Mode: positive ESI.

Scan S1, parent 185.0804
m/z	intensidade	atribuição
57.0338	12	C3H5O+ (loss of C6H8O3)
84.9597	9
111.0440	9	C6H7O2+ (loss of C3H6O2)
125.0961	4
129.0546	81	C6H9O3+ (loss of C3H4O)
138.0913	4
143.9191	8
161.9294	3
167.0703	3
185.0808	100	C9H13O4+ precursor
Call: Ion C9H13O4+, likely [M+H]+ of C9H12O4; structure open. (p = 0.85). It comes off at 2.8 min.
Ranked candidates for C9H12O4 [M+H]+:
(2,5-dimethyl-4-oxofuran-3-yl) propanoate, CCC(=O)OC1=C(C)OC(C)C1=O (0.44)
Annularin H, CCC(=O)CC1OC(=O)C=C1OC (0.06)
CC1=C(OCC2CO2)C(=O)C(C)O1 (in silico) (0.03)
not listed (0.47)

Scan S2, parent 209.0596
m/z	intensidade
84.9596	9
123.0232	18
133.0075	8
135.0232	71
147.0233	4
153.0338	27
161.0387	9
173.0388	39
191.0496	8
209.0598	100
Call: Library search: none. Formula candidates: C14H9O2+ 0.78. Precursor loses H2O to 191.0496, 2 H2O to 173.0388. It comes off at 2.8 min.

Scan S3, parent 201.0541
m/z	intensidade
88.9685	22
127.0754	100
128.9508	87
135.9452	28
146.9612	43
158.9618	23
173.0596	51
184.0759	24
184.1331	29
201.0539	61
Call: Tentative composition C12H9O3+. Much of the strong signal is not assigned to this ion. It comes off at 2.9 min.

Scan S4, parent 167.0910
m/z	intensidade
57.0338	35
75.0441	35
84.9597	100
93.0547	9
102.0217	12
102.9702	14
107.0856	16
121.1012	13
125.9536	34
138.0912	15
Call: Ion C6H15O5+, likely [M+H]+ of C6H14O5; structure open. Much of the strong signal is not assigned to this ion. It comes off at 2.9 min.

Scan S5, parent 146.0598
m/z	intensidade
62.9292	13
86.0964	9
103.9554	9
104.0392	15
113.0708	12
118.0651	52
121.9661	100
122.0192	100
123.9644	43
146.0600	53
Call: The ion is C9H8NO+. A better scan would help confirm this. Much of the strong signal is not assigned to this ion. It comes off at 2.7 min.

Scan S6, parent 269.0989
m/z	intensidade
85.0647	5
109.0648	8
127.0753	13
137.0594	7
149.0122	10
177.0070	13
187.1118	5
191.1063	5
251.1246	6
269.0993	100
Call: Tentative composition C11H18NaO6+. This ion alone may not settle the call. It comes off at 2.8 min.

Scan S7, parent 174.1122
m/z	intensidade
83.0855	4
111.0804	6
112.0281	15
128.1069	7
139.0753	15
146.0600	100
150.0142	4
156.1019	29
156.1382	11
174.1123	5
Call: Ion C8H16NO3+, likely [M+H]+ of C8H15NO3; structure open. It comes off at 2.9 min.

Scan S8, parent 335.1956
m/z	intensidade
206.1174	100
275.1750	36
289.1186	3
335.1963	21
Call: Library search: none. Formula candidates: C18H27N2O4+ 0.88. The first would be C18H26N2O4 as [M+H]+. Assuming C18H27N2O4+: assigned ions: 275.1750 C16H23N2O2+, 206.1174 C12H16NO2+. Precursor loses C2H4O2 to 275.1750. It comes off at 2.6 min.

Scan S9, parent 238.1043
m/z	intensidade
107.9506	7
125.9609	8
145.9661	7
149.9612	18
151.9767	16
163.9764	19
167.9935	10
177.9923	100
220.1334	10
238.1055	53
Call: The ion is C10H17NNaO4+. This ion alone may not settle the call. Much of the strong signal is not assigned to this ion. It comes off at 2.8 min.

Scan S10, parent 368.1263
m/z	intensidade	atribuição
106.0651	100	C7H8N+
147.0916	33	C9H11N2+
151.0866	25	C8H11N2O+
160.0426	57	C6H10NO2S+
174.0583	66	C7H12NO2S+ (loss of C9H10N2O3)
175.0865	59	C10H11N2O+ (loss of C6H11NO4S)
189.0690	48
261.1054	21	C14H17N2OS+ (loss of C2H5NO4)
279.1158	28	C14H19N2O2S+ (loss of C2H3NO3)
307.1107	46	C15H19N2O3S+ (loss of CH3NO2)
Call: [M+H]+ of C16H21N3O5S; a weak lead is CC1(C)SC(C(NC(=O)C(N)c2ccccc2)C(=O)O)NC1C(=O)O or something close to it. Likely class: Carboxylic acids and derivatives. (p = 0.60). It comes off at 2.7 min.
Ranked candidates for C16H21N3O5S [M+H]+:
CC1(C)SC(C(NC(=O)C(N)c2ccccc2)C(=O)O)NC1C(=O)O (0.60)
not listed (0.40)

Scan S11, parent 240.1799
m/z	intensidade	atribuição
89.0596	100	C4H9O2+ (loss of C6H17NO3)
90.0630	9
95.0856	10	C7H11+ (loss of C3H15NO5)
126.0550	9
133.0857	30
180.0652	8
193.1334	8
194.0808	11
198.0757	8
222.0878	11
Call: Tentative composition C10H26NO5+. (p = 0.66). It comes off at 2.6 min.
Ranked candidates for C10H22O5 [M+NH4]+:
3,6,9,12-Tetraoxatetradecan-1-ol, CCOCCOCCOCCOCCO (0.48)
not listed (0.52)

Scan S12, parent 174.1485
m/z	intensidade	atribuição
69.0699	6	C5H9+ (loss of C4H11NO2)
93.0699	4
97.1011	5	C7H13+ (loss of C2H7NO2)
112.0280	14
121.1011	5	C9H13+ (loss of 2 H2O + NH3)
139.1117	5	C9H15O+ (loss of H2O + NH3)
156.1024	10
156.1383	100	C9H18NO+ (loss of H2O)
174.1488	56	C9H20NO2+ precursor
Call: Tentatively 9-aminononanoic acid, NCCCCCCCCC(=O)O (C9H19NO2, [M+H]+). (p = 0.67). It comes off at 2.9 min.
Ranked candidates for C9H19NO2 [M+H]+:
9-aminononanoic acid, NCCCCCCCCC(=O)O (0.67)
not listed (0.33)

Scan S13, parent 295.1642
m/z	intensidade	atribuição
101.0597	5	C5H9O2+ (loss of C10H14N2O2)
195.1127	19	C10H15N2O2+ (loss of C5H8O2)
211.0751	2
231.0797	2
249.0906	5
253.0860	5
267.1018	2
277.0855	4
278.1150	2
295.1649	100	C15H23N2O4+ precursor
Call: The ion is C15H23N2O4+. A better scan would help confirm this. (p = 0.97). It comes off at 2.8 min.

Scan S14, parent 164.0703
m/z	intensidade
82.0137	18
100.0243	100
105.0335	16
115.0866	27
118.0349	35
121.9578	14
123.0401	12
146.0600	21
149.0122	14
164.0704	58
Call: The ion is C9H10NO2+. Possibly formed in the source. Much of the strong signal is not assigned to this ion. It comes off at 2.9 min.

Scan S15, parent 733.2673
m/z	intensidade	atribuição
249.0909	6	C17H13O2+
253.0853	9	C16H13O3+
267.1010	5	C17H15O3+
271.0956	6	C16H15O4+
277.0870	6
295.0961	58	C18H15O4+
313.1064	53	C18H17O5+
331.1171	100	C18H19O6+
349.1274	12	C18H21O7+
Call: Tentative composition C36H45O16+. (p = 0.73). It comes off at 2.7 min.
Ranked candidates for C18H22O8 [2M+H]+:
2-[[4-(2,4-dicarboxybutyl)phenyl]methyl]pentanedioic acid, O=C(O)CCC(Cc1ccc(CC(CCC(=O)O)C(=O)O)cc1)C(=O)O (0.07)
COc1cc(O)c2c(c1)C1=CC(O)(CC(O)CO)C(O)CC1(C)OC2=O (in silico) (0.06)
3-[2,3,4-tris(2-carboxyethyl)phenyl]propanoic acid, O=C(O)CCc1ccc(CCC(=O)O)c(CCC(=O)O)c1CCC(=O)O (0.03)
not listed (0.84)

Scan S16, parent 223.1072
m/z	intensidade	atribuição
91.0541	6	C7H7+ (loss of C4H8N2O3)
123.0552	12	C6H7N2O+ (loss of C5H8O2)
139.9235	6
141.9210	6
141.9588	6
149.0121	14
162.0917	7	C10H12NO+ (loss of CH3NO2)
176.0706	7	C10H10NO2+ (loss of CH5NO)
180.1019	18	C10H14NO2+ (loss of HNCO)
223.1079	100	C11H15N2O3+ precursor
Call: Likely 5-(3-carbamoylpyridin-1-ium-1-yl)pentanoic acid, NC(=O)c1ccc[n+](CCCCC(=O)O)c1 (C11H15N2O3, [M]+). (p = 0.71). It comes off at 2.8 min.
Ranked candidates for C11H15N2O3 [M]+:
5-(3-carbamoylpyridin-1-ium-1-yl)pentanoic acid, NC(=O)c1ccc[n+](CCCCC(=O)O)c1 (0.71)
not listed (0.29)

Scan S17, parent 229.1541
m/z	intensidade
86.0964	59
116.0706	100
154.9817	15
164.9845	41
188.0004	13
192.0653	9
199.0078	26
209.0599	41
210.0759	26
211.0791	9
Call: Ion C11H21N2O3+, likely [M+H]+ of C11H20N2O3; structure open. It comes off at 2.6 min.

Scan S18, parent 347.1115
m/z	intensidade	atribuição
227.0700	53	C14H11O3+ (loss of C4H8O4)
241.0856	18	C15H13O3+ (loss of C3H6O4)
265.0856	22	C17H13O3+ (loss of CH6O4)
269.0804	77	C16H13O4+ (loss of C2H6O3)
283.0958	34	C17H15O4+ (loss of CH2O2 + H2O)
287.0914	33	C16H15O5+ (loss of C2H4O2)
293.0805	34	C18H13O4+ (loss of 3 H2O)
301.1078	15	C17H17O5+ (loss of CH2O2)
311.0909	82	C18H15O5+ (loss of 2 H2O)
329.1107	100
Call: Ion C18H19O7+, likely [M+H]+ of C18H18O7; structure open. (p = 0.97). It comes off at 2.9 min.

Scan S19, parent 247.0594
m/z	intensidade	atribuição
75.0441	8
99.0440	13	C5H7O2+ (loss of C8H4O3)
103.0390	5
156.0808	17
173.0595	9	C11H9O2+ (loss of C2H2O3)
186.1487	26
187.1521	4
201.0545	100	C12H9O3+ (loss of CH2O2)
219.0651	6	C12H11O4+ (loss of CO)
230.0808	5
Call: Tentative composition C13H11O5+. (p = 0.81). It comes off at 2.9 min.

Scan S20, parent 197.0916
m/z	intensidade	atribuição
72.9370	11
113.9636	100
131.9741	35
136.0757	74	C8H10NO+ (loss of CH3NO2)
154.0862	25	C8H12NO2+ (loss of HNCO)
156.0505	11
162.0549	17	C9H8NO2+ (loss of H2O + NH3)
179.0818	21	C9H11N2O2+ (loss of H2O)
180.0653	23	C9H10NO3+ (loss of NH3)
197.0922	22	C9H13N2O3+ precursor
Call: Tentative composition C9H13N2O3+. Possibly formed in the source. (p = 0.77). It comes off at 2.6 min.

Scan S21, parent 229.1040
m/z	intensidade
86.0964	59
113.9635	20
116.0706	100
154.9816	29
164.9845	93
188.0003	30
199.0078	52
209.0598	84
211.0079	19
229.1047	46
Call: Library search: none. Formula: undetermined. Low-mass fragments fit 86.0964 C5H12N+. Often a marker: 86.0964 (leucine or isoleucine immonium); isomers are possible. It comes off at 2.7 min.

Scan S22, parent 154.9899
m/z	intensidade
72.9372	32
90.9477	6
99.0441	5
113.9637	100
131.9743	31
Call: Reads as inorganic or metal-containing ion. (p = 0.80). It comes off at 2.8 min.

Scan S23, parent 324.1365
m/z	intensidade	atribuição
106.0651	100	C7H8N+
147.0915	34	C9H11N2+ (loss of C6H11NO3S)
151.0865	32	C8H11N2O+ (loss of C7H11NO2S)
160.0426	44	C6H10NO2S+ (loss of C9H12N2O)
174.0583	65	C7H12NO2S+ (loss of C8H10N2O)
175.0865	64	C10H11N2O+ (loss of C5H11NO2S)
189.0692	49	C7H13N2O2S+ (loss of C8H9NO)
279.1159	35	C14H19N2O2S+ (loss of CH3NO)
307.1105	64	C15H19N2O3S+ (loss of NH3)
324.1377	30	C15H22N3O3S+ precursor
Call: Likely CC1(C)SC(CNC(=O)C(N)c2ccccc2)NC1C(=O)O (C15H21N3O3S, [M+H]+). Likely class: Carboxylic acids and derivatives. (p = 0.71). It comes off at 2.7 min.
Ranked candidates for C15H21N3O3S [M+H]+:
CC1(C)SC(CNC(=O)C(N)c2ccccc2)NC1C(=O)O (0.71)
not listed (0.29)

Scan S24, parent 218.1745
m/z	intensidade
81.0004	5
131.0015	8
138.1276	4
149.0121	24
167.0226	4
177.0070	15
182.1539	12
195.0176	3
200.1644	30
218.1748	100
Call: Tentatively 9-(2-hydroxyethylamino)nonanoic acid, O=C(O)CCCCCCCCNCCO (C11H23NO3, [M+H]+). It comes off at 2.9 min.

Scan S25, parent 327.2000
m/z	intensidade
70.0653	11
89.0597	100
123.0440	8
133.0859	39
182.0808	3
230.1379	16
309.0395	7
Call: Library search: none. Formula: undetermined. Low-mass fragments fit 133.0859 C6H13O3+, 123.0440 C7H7O2+, 89.0597 C4H9O2+, 70.0653 C4H8N+. Often a marker: 133.0859 (polyethylene glycol unit), 89.0597 (polyethylene glycol unit); isomers are possible. It comes off at 2.9 min.

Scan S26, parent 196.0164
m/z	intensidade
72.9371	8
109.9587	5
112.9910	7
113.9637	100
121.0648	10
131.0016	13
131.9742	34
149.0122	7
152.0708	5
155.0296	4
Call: Reads as iron adduct ion (FeC6H10N3O+). (p = 0.60). It comes off at 3.0 min.

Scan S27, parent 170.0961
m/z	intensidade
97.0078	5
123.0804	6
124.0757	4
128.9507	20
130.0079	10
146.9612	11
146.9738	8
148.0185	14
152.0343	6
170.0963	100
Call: Tentative composition C12H12N+. It comes off at 2.8 min.

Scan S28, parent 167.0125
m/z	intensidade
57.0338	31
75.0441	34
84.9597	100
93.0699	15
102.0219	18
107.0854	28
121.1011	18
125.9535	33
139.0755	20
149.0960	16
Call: Reads as inorganic or metal-containing ion. A better scan would help confirm this. (p = 0.77). It comes off at 3.0 min.

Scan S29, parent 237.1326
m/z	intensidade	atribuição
57.0338	40	C3H5O+ (loss of C7H16O5)
71.0492	100	C4H7O+ (loss of C6H14O5)
75.0439	41	C3H7O2+ (loss of C7H14O4)
89.0597	39	C4H9O2+ (loss of C6H12O4)
112.9910	29
131.0016	48
131.0702	63	C6H11O3+ (loss of C4H10O3)
145.0858	69	C7H13O3+ (loss of C3H8O3)
149.0118	44
177.9923	97
Call: Tentative composition C10H21O6+. (p = 0.88). It comes off at 2.6 min.
Ranked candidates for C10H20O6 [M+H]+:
COCC1OC(O)C(OC)C(OC)C1OC (0.07)
2,3,5-trimethoxy-6-(methoxymethyl)oxan-4-ol, COCC1OC(OC)C(OC)C(O)C1OC (0.05)
[1-(2,3-dihydroxypropoxy)-3-hydroxypropan-2-yl] butanoate, CCCC(=O)OC(CO)COCC(O)CO (0.04)
not listed (0.84)

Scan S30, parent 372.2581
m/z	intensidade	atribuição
89.0597	100	C4H9O2+
101.0600	11	C5H9O2+
111.0442	13	C6H7O2+
129.0545	19	C6H9O3+
130.0862	4
133.0859	72	C6H13O3+
147.0652	9	C6H11O4+
177.1127	15	C8H17O4+ (loss of C8H21NO4)
283.1747	5	C12H27O7+ (loss of C4H11NO)
327.2012	5	C14H31O8+ (loss of C2H7N)
Call: Ion C16H38NO8+, likely [M+NH4]+ of C16H34O8; structure open. Likely class: Organooxygen compounds. A better scan would help confirm this. (p = 0.92). It comes off at 2.9 min.
Ranked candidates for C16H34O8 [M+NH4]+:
CCOCCOCCOCCOCCOCCOCCOCCO (0.29)
not listed (0.71)

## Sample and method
Sample origin: Ceratotherium simum
Instrument: Q Exactive
Sample: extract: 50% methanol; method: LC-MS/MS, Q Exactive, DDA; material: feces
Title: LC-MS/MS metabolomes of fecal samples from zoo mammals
Keywords: Feces
